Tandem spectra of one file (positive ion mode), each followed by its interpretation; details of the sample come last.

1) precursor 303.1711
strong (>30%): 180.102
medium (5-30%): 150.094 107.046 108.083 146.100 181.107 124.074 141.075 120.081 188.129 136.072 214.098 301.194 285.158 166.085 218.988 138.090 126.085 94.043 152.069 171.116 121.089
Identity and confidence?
Tentative composition C17H23N2O3+. Retention time: 306 s.

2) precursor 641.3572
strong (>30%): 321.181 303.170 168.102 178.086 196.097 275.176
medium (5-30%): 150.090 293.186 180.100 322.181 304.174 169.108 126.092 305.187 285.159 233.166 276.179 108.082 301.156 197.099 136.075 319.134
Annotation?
Possibly a dimer of the ion at 321.181. Low-mass fragments fit 126.092 C7H12NO+, 108.082 C7H10N+. Retention time: 306 s.

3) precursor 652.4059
strong (>30%): 412.319 [C27H42NO2+] 273.221 [C19H29O+] 443.315 [C28H43O4+] 135.080 [C9H11O+] 413.323
medium (5-30%): 180.102 [C10H14NO2+] 149.095 [C10H13O+] 274.225 444.317 147.083 255.210 [C19H27+] 472.346 383.293 [C26H39O2+] 395.290 161.132 [C12H17+] 445.326 136.080 343.164 473.348 [C26H49O7+] 343.171 [C24H23O2+] 181.109 219.144
Which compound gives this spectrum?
Tentative composition C35H58NO10+. Estimated probability 0.59. Retention time: 309 s.

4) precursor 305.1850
strong (>30%): 180.102 [C10H14NO2+]
medium (5-30%): 138.092 [C8H12NO+] 203.033 181.105 162.092 [C10H12NO+] 131.088 245.166 124.075 [C7H10NO+] 159.042 244.100 159.113 [C7H15N2O2+] 215.122 183.124 120.084 165.047 121.089 123.072 155.087 246.160
weak (<5%): 126.092 [C7H12NO+] 182.109 166.088
Best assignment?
Ion C17H25N2O3+, likely [M+H]+ of C17H24N2O3; structure open. This scan alone may not settle the call. Estimated probability 0.71. Retention time: 311 s.

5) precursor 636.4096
strong (>30%): 576.390 [C33H54NO7+ (loss of C2H4O2)] 255.209 [C19H27+] 636.411 [C35H58NO9+ precursor] 577.389 435.273 [C25H39O6+]
medium (5-30%): 180.101 [C10H14NO2+] 547.354 344.176 149.097 161.132 [C12H17+] 120.080 [C8H10N+] 618.407 256.209 273.226 147.123 168.103 166.088 364.185 343.169 [C24H23O2+] 159.117 [C12H15+] 166.127 305.187 [C22H25O+]
What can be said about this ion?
Ion C35H58NO9+, likely [M+H]+ of C35H57NO9; structure open. Likely class: Steroids and steroid derivatives. This scan alone may not settle the call. Estimated probability 0.86. Retention time: 313 s.
Structure candidates for C35H57NO9 [M+H]+, most likely first: CC(=O)OC1CC(C)CNC12OC1CC3C4CCC5CC(OC6OC(CO)C(O)C(O)C6O)CCC5(C)C4CCC3(C)C1C2C (in silico) (0.15) | something else (0.85)

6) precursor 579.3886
strong (>30%): 273.221 [C19H29O+] 161.132 [C12H17+]
medium (5-30%): 255.210 [C19H27+] 417.336 [C27H45O3+] 274.223 256.215 418.341 162.136
weak (<5%): 147.116 [C11H15+] 115.076 [C6H11O2+] 579.392 [C33H55O8+ precursor] 167.106 [C10H15O2+] 180.100 163.112 399.322 127.039 452.215 275.225 109.065
Identity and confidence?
[M+H]+ of C33H54O8; probably Timosaponin a1, CC1CCC2(OC1)OC1CC3C4CCC5CC(OC6OC(CO)C(O)C(O)C6O)CCC5(C)C4CCC3(C)C1C2C or a near isomer. Estimated probability 0.71. Retention time: 316 s.
Structure candidates, most likely first: Timosaponin a1, CC1CCC2(OC1)OC1CC3C4CCC5CC(OC6OC(CO)C(O)C(O)C6O)CCC5(C)C4CCC3(C)C1C2C as [M+H]+ (0.10) | Asparagoside B, CC(CCC1(O)OC2CC3C4CCC5CC(O)CCC5(C)C4CCC3(C)C2C1C)COC1OC(CO)C(O)C(O)C1O as [M+H-H2O]+ (0.07) | something else (0.83)

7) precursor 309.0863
strong (>30%): 263.081 [C16H11N2O2+ (loss of CH2O2)]
medium (5-30%): 206.083 264.083 235.085 [C15H11N2O+ (loss of C2H2O3)] 207.092 [C14H11N2+] 205.077 [C14H9N2+] 281.091 [C16H13N2O3+ (loss of CO)] 291.078 [C17H11N2O3+ (loss of H2O)] 295.106 180.082 156.079 309.085 [C17H13N2O4+ precursor]
weak (<5%): 218.082 234.081 232.061 [C12H10NO4+ (loss of C5H3N)] 194.093 217.072 170.062 236.065 194.067 169.077 192.071
Identity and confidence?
Likely Flazin, O=C(O)c1cc2c([nH]c3ccccc32)c(-c2ccc(CO)o2)n1 (C17H12N2O4, [M+H]+). Likely class: Harmala alkaloids. Estimated probability 0.79. Retention time: 316 s.
Structure candidates for C17H12N2O4 [M+H]+, most likely first: Flazin, O=C(O)c1cc2c([nH]c3ccccc32)c(-c2ccc(CO)o2)n1 (0.79) | something else (0.21)

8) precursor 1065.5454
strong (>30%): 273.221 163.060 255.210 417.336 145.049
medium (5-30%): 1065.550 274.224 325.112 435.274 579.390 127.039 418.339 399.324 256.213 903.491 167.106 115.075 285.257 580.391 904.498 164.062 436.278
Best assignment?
Tentative composition C51H83O23+. Likely class: Steroids and steroid derivatives. The selected precursor is its M+2 isotope peak. Estimated probability 0.85. Retention time: 317 s.

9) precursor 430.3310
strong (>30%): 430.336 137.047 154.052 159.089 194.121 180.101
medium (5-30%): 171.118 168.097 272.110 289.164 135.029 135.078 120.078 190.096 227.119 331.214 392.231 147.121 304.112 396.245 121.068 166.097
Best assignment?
Low-mass fragments fit 171.118 C13H15+. Retention time: 318 s.

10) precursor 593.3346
strong (>30%): 468.250 593.334 [C33H45N4O6+ precursor] 345.181 [C19H25N2O4+] 470.264 344.172 469.253
medium (5-30%): 343.165 [C19H23N2O4+] 346.184 471.267 166.086 [C9H12NO2+] 180.101 [C10H14NO2+] 591.320
weak (<5%): 285.159 [C17H21N2O2+] 301.153 472.269 347.187
What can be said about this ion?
[M+H]+ of C33H44N4O6; best candidate, uncertain: Urobilinogen, CCC1=C(C)C(Cc2[nH]c(Cc3[nH]c(CC4NC(=O)C(C)=C4CC)c(C)c3CCC(=O)O)c(CCC(=O)O)c2C)NC1=O. Likely class: Tetrapyrroles and derivatives. Estimated probability 0.59. Retention time: 318 s.
Structure candidates for C33H44N4O6 [M+H]+, most likely first: Urobilinogen, CCC1=C(C)C(Cc2[nH]c(Cc3[nH]c(CC4NC(=O)C(C)=C4CC)c(C)c3CCC(=O)O)c(CCC(=O)O)c2C)NC1=O (0.59) | CCC=C(C)C(Cc1[nH]c(C=C2N=C(CC3NC(=O)C(C)=C3CC)C(C)=C2CCC(=O)O)c(CCC(=O)O)c1C)NC=O (0.04) | CCC1=C(C)C(Cc2[nH]c(Cc3[nH]c(CC4NC(=O)C(CC)=C4C)c(C)c3CCC(=O)O)c(CCC(=O)O)c2C)NC1=O (0.04) | something else (0.33)

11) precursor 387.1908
strong (>30%): 258.112 [C15H16NO3+] 165.036 323.175 [C20H23N2O2+ (loss of CH2O2 + H2O)]
medium (5-30%): 133.064 [C9H9O+] 259.112 341.184 [C20H25N2O3+ (loss of CH2O2)] 149.058 [C9H9O2+] 324.159 [C20H22NO3+ (loss of CH5NO2)] 262.110 131.049 [C9H7O+] 325.157 [C19H21N2O3+ (loss of C2H6O2)] 387.190 [C21H27N2O5+ precursor] 180.102 [C10H14NO2+] 322.269 252.097 121.063 177.047 270.110 [C16H16NO3+] 282.095 201.057 184.076 [C12H10NO+] 132.054
Identity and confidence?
Ion C21H27N2O5+, likely [M+H]+ of C21H26N2O5; structure open. Estimated probability 0.73. Retention time: 320 s.

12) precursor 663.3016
strong (>30%): 166.084 490.195 [C27H28N3O6+] 325.118 [C18H17N2O4+] 631.280 [C34H39N4O8+ (loss of CH4O)] 337.121 204.062 466.195 [C25H28N3O6+] 462.194 168.099 289.156
medium (5-30%): 180.103 [C10H14NO2+] 491.195 [C26H27N4O6+] 492.212 522.219 [C28H32N3O7+] 523.232 [C30H35O8+] 632.276 661.299 297.130 [C10H21N2O8+] 478.201 243.128 [C6H19N4O6+] 369.138 [C15H21N4O7+] 460.188 [C26H26N3O5+]
Best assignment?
Tentative composition C35H43N4O9+. Likely class: Tetrapyrroles and derivatives. Estimated probability 0.69. Retention time: 323 s.
Structure candidates for C35H42N4O9 [M+H]+, most likely first: CC(=O)CCc1c(C2c3[nH]c(Cc4[nH]c(C=O)c(C)c4CCO)c(C)c3C(=O)C2C(=O)O)[nH]c(CC2NC(=O)C(C(O)CO)=C2C)c1C (0.38) | COC(=O)C1C(=O)c2c([nH]c(Cc3[nH]c(C=O)c(C)c3CCO)c2C)C1c1[nH]c(CC2NC(=O)C(CCO)=C2C)c(C)c1CCC(=O)O (in silico) (0.04) | something else (0.58)

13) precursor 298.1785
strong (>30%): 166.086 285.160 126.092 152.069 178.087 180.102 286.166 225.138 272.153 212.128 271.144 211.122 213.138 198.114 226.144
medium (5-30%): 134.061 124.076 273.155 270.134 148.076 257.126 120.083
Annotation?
Low-mass fragments fit 126.092 C7H12NO+. Retention time: 325 s.

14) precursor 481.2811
strong (>30%): 187.148 [C14H19+] 173.131 [C13H17+] 309.184 243.139 [C16H19O2+] 315.231 [C21H31O2+] 385.236 [C24H33O4+ (loss of C2H8O4)] 145.101 [C11H13+] 327.196 233.154 [C15H21O2+] 367.228 [C24H31O3+] 375.255 [C23H35O4+] 325.214 227.143 [C16H19O+] 161.132 [C12H17+] 259.167 [C17H23O2+] 237.163 [C18H21+] 265.160 339.230 [C23H31O2+] 180.100 133.101 [C10H13+] 171.117 [C13H15+] 403.251
What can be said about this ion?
Tentative composition C26H41O8+. Estimated probability 0.76. Retention time: 325 s.

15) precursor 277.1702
strong (>30%): 277.170 [C19H21N2+ precursor] 91.055 [C7H7+]
medium (5-30%): 185.106 [C12H13N2+ (loss of C7H8)] 186.114
weak (<5%): 257.088 92.058 149.060 181.106 258.094 122.062 131.050 138.094 229.097 133.067 187.081 158.095 [C11H12N+] 201.099 118.063 109.075 149.024 246.218
What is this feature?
Composition C19H21N2+; not identified further. This scan alone may not settle the call. Estimated probability 0.94. Retention time: 328 s.

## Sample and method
Listed for the study as a whole: Homo sapiens, Rattus norvegicus
Acquired on: maXis
Preparation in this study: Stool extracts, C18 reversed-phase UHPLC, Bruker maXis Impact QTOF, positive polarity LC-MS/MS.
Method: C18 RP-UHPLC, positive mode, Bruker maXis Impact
Material: stool
Data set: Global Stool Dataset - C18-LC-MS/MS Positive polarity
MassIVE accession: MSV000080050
